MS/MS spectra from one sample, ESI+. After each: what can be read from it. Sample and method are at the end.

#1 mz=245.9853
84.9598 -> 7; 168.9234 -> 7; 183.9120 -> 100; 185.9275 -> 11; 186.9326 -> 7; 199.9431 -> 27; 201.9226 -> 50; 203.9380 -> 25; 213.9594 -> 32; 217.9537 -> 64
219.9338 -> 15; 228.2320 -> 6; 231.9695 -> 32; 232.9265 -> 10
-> Reads as inorganic or metal-containing ion. Retention 10.3 min.

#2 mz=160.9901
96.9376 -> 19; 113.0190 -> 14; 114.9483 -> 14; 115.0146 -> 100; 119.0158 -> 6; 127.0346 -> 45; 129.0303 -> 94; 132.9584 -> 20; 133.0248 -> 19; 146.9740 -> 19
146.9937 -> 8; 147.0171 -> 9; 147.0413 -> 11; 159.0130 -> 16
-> Reads as magnesium adduct ion (MgC7H5OS+). Retention 10.3 min.

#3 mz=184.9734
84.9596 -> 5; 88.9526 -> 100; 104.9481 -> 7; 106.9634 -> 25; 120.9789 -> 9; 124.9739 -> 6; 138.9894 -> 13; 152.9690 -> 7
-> Reads as inorganic or metal-containing ion. Retention 10.3 min.

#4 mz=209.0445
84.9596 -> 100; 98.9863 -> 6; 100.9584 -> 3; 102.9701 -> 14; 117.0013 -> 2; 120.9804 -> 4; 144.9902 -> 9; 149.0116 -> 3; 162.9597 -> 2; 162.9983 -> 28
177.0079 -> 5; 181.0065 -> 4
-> Reads as calcium adduct ion (CaC5H12N3O2Na+). Retention 10.3 min.

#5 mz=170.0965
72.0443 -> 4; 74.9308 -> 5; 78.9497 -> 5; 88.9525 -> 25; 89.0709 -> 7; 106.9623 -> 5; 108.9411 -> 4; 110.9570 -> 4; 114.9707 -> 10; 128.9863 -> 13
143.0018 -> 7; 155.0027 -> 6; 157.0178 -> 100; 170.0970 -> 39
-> Ion formula probably C12H12N+. Much of the strong signal is not assigned to this ion. Retention 10.3 min.

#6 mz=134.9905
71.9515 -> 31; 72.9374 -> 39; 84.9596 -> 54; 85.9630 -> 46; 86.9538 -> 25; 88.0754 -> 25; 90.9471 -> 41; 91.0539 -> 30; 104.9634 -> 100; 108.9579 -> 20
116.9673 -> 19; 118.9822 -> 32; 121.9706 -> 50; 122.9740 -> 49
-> Reads as inorganic or metal-containing ion. Retention 10.3 min.

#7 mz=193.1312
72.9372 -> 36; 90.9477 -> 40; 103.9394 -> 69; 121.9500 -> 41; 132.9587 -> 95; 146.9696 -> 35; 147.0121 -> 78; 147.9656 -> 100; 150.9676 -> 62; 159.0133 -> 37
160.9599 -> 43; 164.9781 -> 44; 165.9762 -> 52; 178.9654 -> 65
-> Reads as inorganic or metal-containing ion. Retention 10.3 min.

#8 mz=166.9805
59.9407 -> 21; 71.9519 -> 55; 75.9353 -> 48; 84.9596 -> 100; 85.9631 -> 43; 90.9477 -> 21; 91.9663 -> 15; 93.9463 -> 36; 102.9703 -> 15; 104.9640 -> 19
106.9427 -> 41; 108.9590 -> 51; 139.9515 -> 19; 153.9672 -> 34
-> Reads as inorganic or metal-containing ion. Retention 10.3 min.

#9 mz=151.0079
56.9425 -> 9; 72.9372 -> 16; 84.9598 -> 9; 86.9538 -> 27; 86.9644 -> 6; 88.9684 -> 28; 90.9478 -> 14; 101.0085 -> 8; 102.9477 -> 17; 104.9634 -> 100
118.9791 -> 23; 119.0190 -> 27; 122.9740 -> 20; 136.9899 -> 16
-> Reads as inorganic or metal-containing ion. Retention 10.3 min.

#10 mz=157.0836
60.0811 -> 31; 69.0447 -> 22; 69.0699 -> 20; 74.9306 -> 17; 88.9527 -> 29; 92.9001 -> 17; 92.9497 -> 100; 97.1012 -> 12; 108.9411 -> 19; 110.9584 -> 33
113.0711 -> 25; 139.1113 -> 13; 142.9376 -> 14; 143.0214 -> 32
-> Ion formula probably C6H14NaO3+. The call may need more than this one scan. Retention 10.3 min.

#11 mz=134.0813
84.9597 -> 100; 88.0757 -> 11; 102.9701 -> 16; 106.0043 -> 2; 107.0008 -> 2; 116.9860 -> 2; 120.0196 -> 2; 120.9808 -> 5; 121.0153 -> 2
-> Ion formula probably C5H12NO3+. This ion alone may not settle the call. Much of the strong signal is not assigned to this ion. Retention 10.3 min.

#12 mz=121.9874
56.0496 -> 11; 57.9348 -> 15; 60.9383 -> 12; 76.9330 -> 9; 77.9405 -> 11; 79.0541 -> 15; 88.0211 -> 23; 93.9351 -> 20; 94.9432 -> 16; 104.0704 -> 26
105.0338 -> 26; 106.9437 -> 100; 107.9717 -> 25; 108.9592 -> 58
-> Reads as inorganic or metal-containing ion. Retention 10.3 min.

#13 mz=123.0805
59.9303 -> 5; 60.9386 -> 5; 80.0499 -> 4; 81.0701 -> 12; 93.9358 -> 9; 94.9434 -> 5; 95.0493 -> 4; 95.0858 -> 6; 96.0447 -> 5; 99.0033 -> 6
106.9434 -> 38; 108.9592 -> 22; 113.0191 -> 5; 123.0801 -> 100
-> Likely formula C8H10O ([M+H]+, ion C8H11O+). Retention 10.4 min.

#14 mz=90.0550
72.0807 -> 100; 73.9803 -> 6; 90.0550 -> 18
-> Composition C3H8NO2+; not identified further. This scan alone may not settle the call. Much of the strong signal is not assigned to this ion. Retention 10.4 min.

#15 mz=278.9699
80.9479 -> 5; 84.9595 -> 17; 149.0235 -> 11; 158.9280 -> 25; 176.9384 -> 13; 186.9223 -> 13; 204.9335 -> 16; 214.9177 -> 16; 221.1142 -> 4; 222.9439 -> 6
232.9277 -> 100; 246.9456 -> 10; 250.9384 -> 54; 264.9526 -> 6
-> Reads as inorganic or metal-containing ion. Retention 10.4 min.

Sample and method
Organism or sample type: Mus musculus
Acquired on: Q Exactive HF
Study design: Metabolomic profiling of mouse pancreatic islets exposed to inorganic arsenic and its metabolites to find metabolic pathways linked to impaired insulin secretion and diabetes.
Material: pancreatic islets
Data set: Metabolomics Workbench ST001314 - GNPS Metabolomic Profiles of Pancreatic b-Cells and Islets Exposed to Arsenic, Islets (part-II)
